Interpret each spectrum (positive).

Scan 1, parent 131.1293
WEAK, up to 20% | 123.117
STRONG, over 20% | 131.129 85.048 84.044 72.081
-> Likely Agmatine, N=C(N)NCCCCN (C5H14N4, [M+H]+). Eluted at 14.3 min. Collision energy 30.

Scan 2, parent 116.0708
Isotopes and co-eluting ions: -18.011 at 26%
WEAK, up to 20% | 110.526
STRONG, over 20% | 116.071 [precursor] 70.065 [C4H8N+ (loss of CH2O2)]
-> Ion C5H10NO2+, likely [M+H]+ of C5H9NO2; structure open. Likely class: Carboxylic acids and derivatives. A better scan would help confirm this. Estimated probability 0.72. Eluted at 14.3 min. Collision energy 30.
Candidates for C5H9NO2 [M+H]+, with the chance of each: Proline, O=C(O)C1CCCN1 (0.32); none of these (0.68)

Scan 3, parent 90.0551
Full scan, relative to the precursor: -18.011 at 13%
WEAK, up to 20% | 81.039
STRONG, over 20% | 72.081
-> Composition C3H8NO2+; not identified further. A better scan would help confirm this. Much of the strong signal is not assigned to this ion. Eluted at 14.3 min. Collision energy 30.

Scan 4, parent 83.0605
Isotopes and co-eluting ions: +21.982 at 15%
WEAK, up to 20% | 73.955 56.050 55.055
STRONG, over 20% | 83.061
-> Ion C4H7N2+, likely [M+H]+ of C4H6N2; structure open. Eluted at 14.3 min. Collision energy 30.

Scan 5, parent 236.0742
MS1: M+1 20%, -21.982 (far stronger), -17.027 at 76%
WEAK, up to 20% | 219.991 139.351 126.328 85.717 61.181 56.477
STRONG, over 20% | 219.048 [C12H11O2S+ (loss of NH3)]
-> Composition C12H14NO2S+; not identified further. A better scan would help confirm this. Estimated probability 0.98. Eluted at 14.3 min. Collision energy 30.

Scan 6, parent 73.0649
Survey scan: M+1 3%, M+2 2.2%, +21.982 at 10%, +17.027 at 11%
STRONG, over 20% | 73.065 [precursor] 55.055 [C4H7+ (loss of H2O)]
-> Ion C4H9O+, likely [M+H]+ of C4H8O; structure open. A better scan would help confirm this. Estimated probability 0.82. Eluted at 14.3 min. Collision energy 30.
Candidates for C4H8O [M+H]+, with the chance of each: Butanal, CCCC=O (0.16); 2-methylpropanal, CC(C)C=O (0.08); Butanone, CCC(C)=O (0.06); Cyclobutanol, OC1CCC1 (0.05); Tetrahydrofuran, C1CCOC1 (0.03); none of these (0.62)

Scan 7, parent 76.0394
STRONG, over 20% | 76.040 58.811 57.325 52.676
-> Tentative composition C2H6NO2+. A better scan would help confirm this. Much of the strong signal is not assigned to this ion. Eluted at 14.3 min. Collision energy 30.

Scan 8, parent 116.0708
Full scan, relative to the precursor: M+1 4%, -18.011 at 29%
WEAK, up to 20% | 99.060 78.918
STRONG, over 20% | 116.071 [precursor] 70.065 [C4H8N+ (loss of CH2O2)]
-> Ion C5H10NO2+, likely [M+H]+ of C5H9NO2; structure open. Likely class: Carboxylic acids and derivatives. Estimated probability 0.78. Eluted at 14.3 min. Collision energy 30.
Candidates for C5H9NO2 [M+H]+, with the chance of each: Proline, O=C(O)C1CCCN1 (0.36); none of these (0.64)

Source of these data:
Organism or sample type: Arabidopsis thaliana
MS platform: Thermo Q Exactive HF hybrid Orbitrap
Method: HILIC amide, positive mode
Material: plant tissue
Study: Arabidopsis Nit1 knockout metabolomics
